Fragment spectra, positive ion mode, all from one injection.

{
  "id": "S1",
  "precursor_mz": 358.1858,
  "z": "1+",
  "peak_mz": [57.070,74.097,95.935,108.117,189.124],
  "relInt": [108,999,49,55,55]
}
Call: Best ion formula, uncertain: C17H28NO7+. RT = 79 s.
Chance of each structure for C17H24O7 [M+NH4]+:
  CC(C)(C)OC(=O)c1ccc(C2OC(CO)C(O)C(O)C2O)cc1: 0.14
  CC(C)(C)OC(=O)c1cccc(C2OC(CO)C(O)C(O)C2O)c1: 0.06
  other: 0.80
Fragment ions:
  m/z 57.070 C4H9+
  m/z 74.097 C4H12N+

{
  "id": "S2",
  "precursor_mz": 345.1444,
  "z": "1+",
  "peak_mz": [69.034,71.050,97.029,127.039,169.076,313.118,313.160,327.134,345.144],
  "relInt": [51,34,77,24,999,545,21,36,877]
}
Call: Likely formula C18H20N2O5 ([M+H]+, ion C18H21N2O5+). RT = 80 s.
Fragment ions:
  m/z 69.034 C4H5O+
  m/z 97.029 C5H5O2+
  m/z 169.076 C11H9N2+
  m/z 345.144 precursor

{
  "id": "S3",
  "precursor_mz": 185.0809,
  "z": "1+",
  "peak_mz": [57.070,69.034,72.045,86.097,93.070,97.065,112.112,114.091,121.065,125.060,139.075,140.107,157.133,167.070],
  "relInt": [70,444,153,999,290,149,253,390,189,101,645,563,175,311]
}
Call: Neutral losses: H2O to 167.070, CH2O2 to 139.075, C2H4O2 to 125.060, CH2O2 + H2O to 121.065. By mass alone: 125.060 C7H9O2+, 121.065 C8H9O+, 97.065 C6H9O+, 93.070 C7H9+, 69.034 C4H5O+, 57.070 C4H9+. RT = 84 s

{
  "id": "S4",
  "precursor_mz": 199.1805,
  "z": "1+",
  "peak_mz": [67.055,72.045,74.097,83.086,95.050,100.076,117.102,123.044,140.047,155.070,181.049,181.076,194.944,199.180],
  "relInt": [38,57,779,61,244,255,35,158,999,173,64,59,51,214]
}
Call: Likely formula C11H22N2O ([M+H]+, ion C11H23N2O+). RT = 88 s

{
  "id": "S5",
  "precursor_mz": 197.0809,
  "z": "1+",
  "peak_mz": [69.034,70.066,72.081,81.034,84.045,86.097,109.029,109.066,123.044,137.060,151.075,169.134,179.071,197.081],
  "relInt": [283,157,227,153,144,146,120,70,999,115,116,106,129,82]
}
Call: Neutral losses: H2O to 179.071, CH2O2 to 151.075, C2H4O2 to 137.060. By mass alone: 137.060 C8H9O2+, 123.044 C7H7O2+, 109.029 C6H5O2+, 81.034 C5H5O+, 69.034 C4H5O+. RT = 99 s

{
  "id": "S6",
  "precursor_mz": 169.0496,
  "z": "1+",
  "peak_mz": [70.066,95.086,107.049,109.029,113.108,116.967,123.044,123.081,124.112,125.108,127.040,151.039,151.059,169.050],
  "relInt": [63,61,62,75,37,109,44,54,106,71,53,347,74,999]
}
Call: Neutral losses: H2O to 151.039, C2H2O to 127.040, CH2O2 to 123.044, C2H4O2 to 109.029. By mass alone: 127.040 C6H7O3+, 123.044 C7H7O2+, 109.029 C6H5O2+, 107.049 C7H7O+. RT = 103 s

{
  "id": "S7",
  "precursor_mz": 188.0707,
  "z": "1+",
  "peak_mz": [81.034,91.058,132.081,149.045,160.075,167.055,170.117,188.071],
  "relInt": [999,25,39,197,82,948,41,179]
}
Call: Likely siloxane background ion. RT = 106 s

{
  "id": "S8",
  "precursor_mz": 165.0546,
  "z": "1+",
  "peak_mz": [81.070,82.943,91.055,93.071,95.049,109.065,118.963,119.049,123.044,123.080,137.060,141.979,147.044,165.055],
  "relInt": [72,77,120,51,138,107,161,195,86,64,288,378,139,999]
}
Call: The ion is C9H9O3+. RT = 108 s.
Fragment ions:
  m/z 81.070 C6H9+ (loss of C3O3)
  m/z 91.055 C7H7+ (loss of C2H2O3)
  m/z 93.071 C7H9+ (loss of C2O3)
  m/z 95.049 C6H7O+ (loss of C3H2O2)
  m/z 109.065 C7H9O+ (loss of C2O2)
  m/z 119.049 C8H7O+ (loss of CH2O2)
  m/z 123.044 C7H7O2+ (loss of C2H2O)
  m/z 137.060 C8H9O2+ (loss of CO)
  m/z 147.044 C9H7O2+ (loss of H2O)
  m/z 165.055 precursor

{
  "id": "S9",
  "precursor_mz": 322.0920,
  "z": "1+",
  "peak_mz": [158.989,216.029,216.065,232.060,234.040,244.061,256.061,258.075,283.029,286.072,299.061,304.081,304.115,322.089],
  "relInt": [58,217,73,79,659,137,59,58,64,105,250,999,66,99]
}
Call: Best ion formula, uncertain: C15H16NO7+. RT = 110 s

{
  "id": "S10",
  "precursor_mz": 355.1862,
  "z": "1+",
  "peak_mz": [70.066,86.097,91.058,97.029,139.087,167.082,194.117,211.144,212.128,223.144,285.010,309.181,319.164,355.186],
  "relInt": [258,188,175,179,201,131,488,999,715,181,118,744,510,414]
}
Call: Likely formula C17H26N2O6 ([M+H]+, ion C17H27N2O6+). RT = 117 s.
Chance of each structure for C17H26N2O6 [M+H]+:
  CC(C)CC1C(=O)N2CCCC2C2(O)OC(C(=O)O)(C(C)C)C(=O)N12: 0.48
  other: 0.52
Fragment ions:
  m/z 70.066 C4H8N+
  m/z 86.097 C5H12N+
  m/z 97.029 C5H5O2+
  m/z 139.087 C7H11N2O+
  m/z 167.082 C8H11N2O2+
  m/z 194.117 C11H16NO2+
  m/z 211.144 C11H19N2O2+
  m/z 212.128 C11H18NO3+
  m/z 223.144 C12H19N2O2+
  m/z 355.186 precursor

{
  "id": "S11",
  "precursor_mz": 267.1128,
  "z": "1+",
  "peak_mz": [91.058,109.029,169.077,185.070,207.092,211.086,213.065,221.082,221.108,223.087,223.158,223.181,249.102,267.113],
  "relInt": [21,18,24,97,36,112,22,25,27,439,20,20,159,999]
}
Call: The ion is C16H15N2O2+. A better scan would help confirm this. RT = 120 s.
Chance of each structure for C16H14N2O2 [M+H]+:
  CC(=O)CCC(=O)c1nccc2c1[nH]c1ccccc12 (in silico): 0.05
  O=CCCCC(=O)c1nccc2c1[nH]c1ccccc12 (in silico): 0.05
  other: 0.90
Fragment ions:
  m/z 109.029 C6H5O2+
  m/z 169.077 C11H9N2+ (loss of C5H6O2)
  m/z 185.070 C11H9N2O+ (loss of C5H6O)
  m/z 207.092 C14H11N2+ (loss of C2H4O2)
  m/z 211.086 C13H11N2O+ (loss of C3H4O)
  m/z 221.108 C15H13N2+ (loss of CH2O2)
  m/z 223.087 C14H11N2O+ (loss of C2H4O)
  m/z 267.113 precursor

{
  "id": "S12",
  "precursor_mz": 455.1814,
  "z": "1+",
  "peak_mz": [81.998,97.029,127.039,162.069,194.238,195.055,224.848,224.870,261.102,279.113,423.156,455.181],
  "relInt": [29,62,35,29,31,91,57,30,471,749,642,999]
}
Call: Neutral losses: CH4O to 423.156. Candidate ion formulas, none certain: C24H27N2O7+ (77% of fragment height). The first would be C24H26N2O7 as [M+H]+. Assuming C24H27N2O7+: assigned ions: 423.156 C23H23N2O6+, 279.113 C17H15N2O2+, 261.102 C17H13N2O+, 195.055 C12H7N2O+, 127.039 C6H7O3+, 97.029 C5H5O2+. RT = 134 s

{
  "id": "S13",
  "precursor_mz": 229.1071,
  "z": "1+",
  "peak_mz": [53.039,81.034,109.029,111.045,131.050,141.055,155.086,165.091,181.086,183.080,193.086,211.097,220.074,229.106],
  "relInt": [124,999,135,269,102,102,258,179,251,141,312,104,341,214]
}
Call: Likely formula C11H16O5 ([M+H]+, ion C11H17O5+). RT = 135 s.
Fragment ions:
  m/z 53.039 C4H5+
  m/z 81.034 C5H5O+
  m/z 109.029 C6H5O2+
  m/z 111.045 C6H7O2+
  m/z 131.050 C9H7O+ (loss of C2H10O4)
  m/z 141.055 C7H9O3+ (loss of C4H8O2)
  m/z 165.091 C10H13O2+ (loss of CH2O2 + H2O)
  m/z 181.086 C10H13O3+ (loss of CH4O2)
  m/z 193.086 C11H13O3+ (loss of 2 H2O)
  m/z 211.097 C11H15O4+ (loss of H2O)
  m/z 229.106 precursor

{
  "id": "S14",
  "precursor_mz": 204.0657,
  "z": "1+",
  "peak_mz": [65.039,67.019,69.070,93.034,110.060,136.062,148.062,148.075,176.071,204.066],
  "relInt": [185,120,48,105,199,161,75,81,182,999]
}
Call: Best ion formula, uncertain: C11H10NO3+. RT = 137 s.
Fragment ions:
  m/z 65.039 C5H5+
  m/z 67.019 C4H3O+
  m/z 93.034 C6H5O+
  m/z 148.075 C9H10NO+ (loss of C2O2)
  m/z 176.071 C10H10NO2+ (loss of CO)
  m/z 204.066 precursor

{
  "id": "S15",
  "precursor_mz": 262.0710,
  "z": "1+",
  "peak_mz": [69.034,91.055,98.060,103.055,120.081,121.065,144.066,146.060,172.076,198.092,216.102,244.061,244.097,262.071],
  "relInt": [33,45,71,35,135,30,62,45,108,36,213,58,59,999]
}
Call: Best ion formula, uncertain: C13H12NO5+. RT = 138 s

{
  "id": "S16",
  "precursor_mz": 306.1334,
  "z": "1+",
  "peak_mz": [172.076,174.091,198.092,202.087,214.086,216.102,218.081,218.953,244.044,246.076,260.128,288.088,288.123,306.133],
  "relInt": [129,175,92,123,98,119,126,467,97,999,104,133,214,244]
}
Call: Likely formula C16H19NO5 ([M+H]+, ion C16H20NO5+). RT = 145 s

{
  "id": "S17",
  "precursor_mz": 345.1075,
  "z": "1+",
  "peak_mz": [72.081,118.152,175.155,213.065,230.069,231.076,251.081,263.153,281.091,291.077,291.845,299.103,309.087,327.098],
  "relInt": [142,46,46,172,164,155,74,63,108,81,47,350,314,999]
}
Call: Best ion formula, uncertain: C17H17N2O6+. RT = 145 s.
Fragment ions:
  m/z 72.081 C4H10N+
  m/z 230.069 C12H10N2O3+•
  m/z 281.091 C13H15NO6+•
  m/z 291.077 C17H11N2O3+ (loss of 3 H2O)
  m/z 299.103 C16H15N2O4+ (loss of CH2O2)
  m/z 327.098 C17H15N2O5+ (loss of H2O)

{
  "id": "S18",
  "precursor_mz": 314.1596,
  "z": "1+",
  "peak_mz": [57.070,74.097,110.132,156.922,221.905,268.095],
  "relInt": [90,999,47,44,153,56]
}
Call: Best ion formula, uncertain: C15H24NO6+. RT = 151 s.
Fragment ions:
  m/z 57.070 C4H9+
  m/z 74.097 C4H12N+

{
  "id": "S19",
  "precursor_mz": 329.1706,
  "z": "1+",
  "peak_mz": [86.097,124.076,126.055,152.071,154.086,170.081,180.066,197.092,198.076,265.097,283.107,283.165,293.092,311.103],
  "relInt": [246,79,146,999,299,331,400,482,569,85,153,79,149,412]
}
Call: Likely formula C15H24N2O6 ([M+H]+, ion C15H25N2O6+). Likely class: Carboxylic acids and derivatives. RT = 152 s.
Fragment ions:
  m/z 86.097 C5H12N+
  m/z 124.076 C7H10NO+
  m/z 126.055 C6H8NO2+
  m/z 152.071 C8H10NO2+
  m/z 154.086 C8H12NO2+
  m/z 170.081 C8H12NO3+
  m/z 180.066 C9H10NO3+
  m/z 197.092 C9H13N2O3+
  m/z 198.076 C9H12NO4+
  m/z 283.165 C14H23N2O4+ (loss of CH2O2)

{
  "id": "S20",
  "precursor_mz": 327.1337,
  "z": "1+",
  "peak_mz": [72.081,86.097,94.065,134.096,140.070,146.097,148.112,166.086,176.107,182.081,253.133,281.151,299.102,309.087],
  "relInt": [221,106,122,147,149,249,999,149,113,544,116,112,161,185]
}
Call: Neutral losses: C2H4 to 299.102, C2H2O3 to 253.133. By mass alone: 148.112 C10H14N+, 146.097 C10H12N+, 140.070 C7H10NO2+, 94.065 C6H8N+, 86.097 C5H12N+, 72.081 C4H10N+. RT = 155 s

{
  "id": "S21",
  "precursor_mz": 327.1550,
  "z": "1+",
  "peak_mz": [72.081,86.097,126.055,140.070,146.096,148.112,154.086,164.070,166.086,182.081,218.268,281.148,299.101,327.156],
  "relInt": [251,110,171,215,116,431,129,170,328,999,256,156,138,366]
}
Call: Best ion formula, uncertain: C15H23N2O6+. RT = 157 s.
Fragment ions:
  m/z 72.081 C4H10N+
  m/z 86.097 C5H12N+
  m/z 126.055 C6H8NO2+
  m/z 140.070 C7H10NO2+
  m/z 146.096 C10H12N+
  m/z 148.112 C10H14N+
  m/z 154.086 C8H12NO2+
  m/z 164.070 C9H10NO2+
  m/z 166.086 C9H12NO2+
  m/z 182.081 C9H12NO3+
  m/z 327.156 precursor

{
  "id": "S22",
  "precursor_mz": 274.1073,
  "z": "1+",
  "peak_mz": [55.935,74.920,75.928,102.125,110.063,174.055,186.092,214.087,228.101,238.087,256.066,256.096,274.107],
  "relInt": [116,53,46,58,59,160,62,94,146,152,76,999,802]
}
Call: Likely formula C15H15NO4 ([M+H]+, ion C15H16NO4+). RT = 157 s.
Chance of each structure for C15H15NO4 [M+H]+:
  2-(1-ethyl-4-oxo-9H-pyrano[3,4-b]indol-1-yl)acetic acid, CCC1(CC(=O)O)OCC(=O)c2c1[nH]c1ccccc21: 0.07
  5-[(1,4-dioxonaphthalen-2-yl)amino]pentanoic acid, O=C(O)CCCCNC1=CC(=O)c2ccccc2C1=O: 0.04
  other: 0.89
Fragment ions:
  m/z 174.055 C10H8NO2+
  m/z 186.092 C12H12NO+ (loss of C3H4O3)
  m/z 214.087 C13H12NO2+ (loss of C2H4O2)
  m/z 238.087 C15H12NO2+ (loss of 2 H2O)
  m/z 256.096 C15H14NO3+ (loss of H2O)
  m/z 274.107 precursor

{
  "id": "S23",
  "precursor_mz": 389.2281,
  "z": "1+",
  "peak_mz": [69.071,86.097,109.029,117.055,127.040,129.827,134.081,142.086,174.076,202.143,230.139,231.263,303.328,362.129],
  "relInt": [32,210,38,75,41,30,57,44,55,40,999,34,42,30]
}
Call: Likely formula C18H32N2O7 ([M+H]+, ion C18H33N2O7+). RT = 163 s.
Fragment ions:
  m/z 86.097 C5H12N+
  m/z 117.055 C5H9O3+
  m/z 127.040 C6H7O3+
  m/z 134.081 C5H12NO3+
  m/z 142.086 C7H12NO2+
  m/z 174.076 C7H12NO4+
  m/z 230.139 C11H20NO4+

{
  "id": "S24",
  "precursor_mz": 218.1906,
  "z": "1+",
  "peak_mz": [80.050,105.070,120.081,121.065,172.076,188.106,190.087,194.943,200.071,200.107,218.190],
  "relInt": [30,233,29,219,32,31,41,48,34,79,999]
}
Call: Likely formula C15H23N ([M+H]+, ion C15H24N+). RT = 170 s

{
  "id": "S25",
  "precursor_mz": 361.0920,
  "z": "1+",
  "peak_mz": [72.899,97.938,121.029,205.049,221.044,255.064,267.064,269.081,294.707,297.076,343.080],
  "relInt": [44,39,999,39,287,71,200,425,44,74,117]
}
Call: Likely formula C18H16O8 ([M+H]+, ion C18H17O8+). RT = 171 s.
Fragment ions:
  m/z 121.029 C7H5O2+
  m/z 221.044 C11H9O5+
  m/z 269.081 C16H13O4+ (loss of C2H4O4)
  m/z 297.076 C17H13O5+ (loss of CH2O2 + H2O)

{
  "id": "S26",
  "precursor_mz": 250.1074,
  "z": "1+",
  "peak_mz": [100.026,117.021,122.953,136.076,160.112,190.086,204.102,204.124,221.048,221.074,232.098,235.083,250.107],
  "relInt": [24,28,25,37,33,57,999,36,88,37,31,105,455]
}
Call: Likely formula C13H15NO4 ([M+H]+, ion C13H16NO4+). Likely class: Carboxylic acids and derivatives. RT = 172 s.
Fragment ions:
  m/z 190.086 C11H12NO2+ (loss of C2H4O2)
  m/z 204.102 C12H14NO2+ (loss of CH2O2)
  m/z 250.107 precursor

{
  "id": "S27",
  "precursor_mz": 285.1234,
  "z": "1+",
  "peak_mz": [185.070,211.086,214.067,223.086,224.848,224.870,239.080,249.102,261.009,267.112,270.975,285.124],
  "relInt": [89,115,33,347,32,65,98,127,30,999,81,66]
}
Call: The ion is C16H17N2O3+. A better scan would help confirm this. RT = 176 s

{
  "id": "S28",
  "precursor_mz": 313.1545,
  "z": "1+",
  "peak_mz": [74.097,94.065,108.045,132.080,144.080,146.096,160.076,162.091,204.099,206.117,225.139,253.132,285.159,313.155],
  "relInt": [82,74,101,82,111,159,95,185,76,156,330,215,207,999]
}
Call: Best ion formula, uncertain: C18H21N2O3+. RT = 176 s.
Fragment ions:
  m/z 74.097 C4H12N+
  m/z 94.065 C6H8N+
  m/z 108.045 C6H6NO+
  m/z 132.080 C9H10N+
  m/z 144.080 C10H10N+
  m/z 146.096 C10H12N+
  m/z 160.076 C10H10NO+
  m/z 162.091 C10H12NO+
  m/z 206.117 C12H16NO2+
  m/z 225.139 C15H17N2+ (loss of C3H4O3)
  m/z 313.155 precursor

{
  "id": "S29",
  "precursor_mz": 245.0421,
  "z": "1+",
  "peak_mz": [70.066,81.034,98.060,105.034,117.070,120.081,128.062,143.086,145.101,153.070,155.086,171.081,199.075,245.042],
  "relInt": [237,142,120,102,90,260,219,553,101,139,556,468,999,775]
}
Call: By mass alone: 117.070 C9H9+, 98.060 C5H8NO+, 81.034 C5H5O+, 70.066 C4H8N+. RT = 178 s

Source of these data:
Organisms in the study include: Botrytis cinerea, Bacillus subtilis
Mass spectrometer: Q Exactive HF
Method: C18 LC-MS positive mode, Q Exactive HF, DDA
Study: Botrytis-Bacillus - Interaction
Keywords: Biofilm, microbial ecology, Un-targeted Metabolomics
